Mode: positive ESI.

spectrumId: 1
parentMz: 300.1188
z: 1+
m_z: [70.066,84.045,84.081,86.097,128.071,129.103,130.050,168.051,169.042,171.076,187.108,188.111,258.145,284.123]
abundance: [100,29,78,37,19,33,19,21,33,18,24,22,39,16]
Ion formula probably C12H18N3O6+. This ion alone may not settle the call. RT 4.3 min.
Fragment ions: 70.066 C4H8N+; 84.045 C4H6NO+; 84.081 C5H10N+; 86.097 C5H12N+; 128.071 C6H10NO2+; 129.103 C6H13N2O+; 130.050 C5H8NO3+; 168.051 C4H10NO6+; 171.076 C7H11N2O3+; 187.108 C8H15N2O3+

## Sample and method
Organism listed for the study: Streptomyces
MS platform: Q Exactive
Run details: extract: methanol; medium: SY; genotype: wild type
Dataset: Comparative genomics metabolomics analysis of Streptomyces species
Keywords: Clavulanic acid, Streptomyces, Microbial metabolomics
